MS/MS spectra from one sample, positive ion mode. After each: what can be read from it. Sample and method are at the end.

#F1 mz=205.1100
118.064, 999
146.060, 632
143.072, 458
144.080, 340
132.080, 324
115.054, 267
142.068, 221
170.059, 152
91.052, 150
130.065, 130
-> Likely calcium adduct ion: CaC6H19N3O2+. Confidence 0.71. Retention time: 0.6 min.

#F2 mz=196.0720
108.044, 999 (C6H6NO+)
136.038, 725 (C7H6NO2+)
178.052, 268
154.047, 141
80.045, 124
135.045, 103
137.040, 101
109.044, 86
150.053, 83
109.027, 44
-> Ion formula probably C8H10N3O3+. Confidence 0.69. Retention time: 0.7 min.
Possible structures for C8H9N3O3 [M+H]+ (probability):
NC(=O)NC(=O)c1cc(N)ccc1O (in silico): 13%
none of these: 87%

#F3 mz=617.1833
331.101, 999
540.004, 294
308.029, 203
309.040, 202
477.987, 186
287.056, 182 (C15H11O6+)
335.164, 178
476.002, 136
558.000, 135
471.108, 121
-> Ion formula probably C28H34NaO14+. Confidence 0.85. Retention time: 1.4 min.

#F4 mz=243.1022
172.088, 999 (C10H10N3+)
216.078, 826
198.066, 751
170.071, 372 (C10H8N3+)
145.076, 198 (C9H9N2+)
173.090, 133
200.080, 118
130.065, 114
217.080, 99
199.071, 99
-> Ion C11H11N6O+, likely [M+H]+ of C11H10N6O; structure open. Confidence 0.71. Retention time: 1.8 min.

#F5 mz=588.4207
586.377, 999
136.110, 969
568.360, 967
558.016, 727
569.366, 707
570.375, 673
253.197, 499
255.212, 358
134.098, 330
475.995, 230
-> Ion formula probably C30H58N3O8+. This ion alone may not settle the call. Much of the strong signal is not assigned to this ion. Retention time: 2.1 min.

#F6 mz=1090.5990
1030.514, 999
1031.516, 533 (C52H80NaO19+)
1032.521, 214
253.196, 174 (C19H25+)
145.049, 114 (C6H9O4+)
412.319, 84
163.060, 83 (C6H11O5+)
271.206, 78 (C19H27O+)
394.307, 65
1072.519, 58
-> Ion formula probably C55H89NNaO19+. Confidence 0.56. Retention time: 2.3 min.

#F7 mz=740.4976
255.211, 999 (C19H27+)
722.443, 383
161.132, 257 (C12H17+)
273.222, 246 (C19H29O+)
145.048, 236 (C6H9O4+)
723.442, 208
256.214, 164
114.091, 139 (C6H12NO+)
163.060, 122 (C6H11O5+)
597.321, 104 (C31H49O11+)
-> Ion formula probably C40H70NO11+. Confidence 0.66. Retention time: 2.5 min.

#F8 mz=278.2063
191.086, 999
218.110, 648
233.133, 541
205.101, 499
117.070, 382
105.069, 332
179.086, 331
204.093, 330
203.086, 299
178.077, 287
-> Likely calcium adduct ion: CaC12H32NO3+. Confidence 0.51. Retention time: 3.1 min.

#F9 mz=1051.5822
415.321, 999
433.332, 782
163.060, 526 (C6H11O5+)
145.051, 480 (C6H9O4+)
295.102, 422 (C11H19O9+)
289.219, 385
416.325, 311
434.337, 246
259.081, 230 (C11H15O7+)
325.113, 213 (C12H21O10+)
-> Tentatively Tomatine, CC1CCC2(NC1)OC1CC3C4CCC5CC(OC6OC(CO)C(OC7OC(CO)C(O)C(OC8OCC(O)C(O)C8O)C7OC7OC(CO)C(O)C(O)C7O)C(O)C6O)CCC5(C)C4CCC3(C)C1C2C or a related isomer (C50H83NO21, [M+NH4]+). Confidence 0.63. Retention time: 4.0 min.

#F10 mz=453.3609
201.165, 999 (C15H21+)
189.163, 536 (C14H21+)
219.175, 489 (C15H23O+)
187.150, 408 (C14H19+)
213.163, 375 (C16H21+)
145.102, 304 (C11H13+)
407.333, 304
159.118, 278 (C12H15+)
133.102, 271 (C10H13+)
215.181, 270 (C16H23+)
-> Tentatively 5beta-cholestane-3alpha,7alpha,12alpha,24,26-pentol, CC(CO)C(O)CCC(C)C1CCC2C3C(O)CC4CC(O)CCC4(C)C3CC(O)C12C or a related isomer (C27H48O5, [M+H]+). Confidence 0.53. Retention time: 4.1 min.

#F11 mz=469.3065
307.227, 999 (C19H31O3+)
121.102, 419 (C9H13+)
215.182, 332
97.028, 321 (C5H5O2+)
133.099, 286 (C10H13+)
107.086, 269 (C8H11+)
173.133, 256 (C13H17+)
145.100, 240 (C11H13+)
308.228, 229
95.087, 226 (C7H11+)
-> Ion formula probably C28H41N2O4+. Confidence 0.56. Retention time: 4.2 min.

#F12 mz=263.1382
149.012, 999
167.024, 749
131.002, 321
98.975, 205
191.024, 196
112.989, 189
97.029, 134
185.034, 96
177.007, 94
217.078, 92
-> Likely metal adduct ion. Confidence 0.50. Retention time: 4.3 min.

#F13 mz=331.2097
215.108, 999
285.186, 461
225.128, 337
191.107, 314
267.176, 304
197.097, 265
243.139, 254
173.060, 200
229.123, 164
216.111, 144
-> Ion formula probably C17H31O6+. The call may need more than this one scan. Much of the strong signal is not assigned to this ion. Retention time: 5.0 min.

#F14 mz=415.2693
313.213, 999 (C19H30NaO2+)
314.220, 184
355.233, 164 (C20H32N2NaO2+)
161.133, 131 (C12H17+)
109.100, 127
97.064, 121
337.211, 117
121.102, 114 (C9H13+)
159.113, 111
413.328, 93
-> Ion formula probably C21H36N4NaO3+. This ion alone may not settle the call. Confidence 0.87. Retention time: 5.9 min.

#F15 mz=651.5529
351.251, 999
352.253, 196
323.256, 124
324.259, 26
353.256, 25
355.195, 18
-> Ion formula probably C38H76NaO6+. This scan alone may not settle the call. Confidence 0.84. Retention time: 7.1 min.

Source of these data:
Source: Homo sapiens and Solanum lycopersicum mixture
MS platform: maXis
Preparation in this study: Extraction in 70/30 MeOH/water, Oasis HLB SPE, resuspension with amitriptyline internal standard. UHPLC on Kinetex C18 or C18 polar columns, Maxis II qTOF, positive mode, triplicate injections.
Serum percent: 0
Material: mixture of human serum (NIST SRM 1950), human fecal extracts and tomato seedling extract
Extract: 70/30 methanol/water, SPE Oasis HLB
Title: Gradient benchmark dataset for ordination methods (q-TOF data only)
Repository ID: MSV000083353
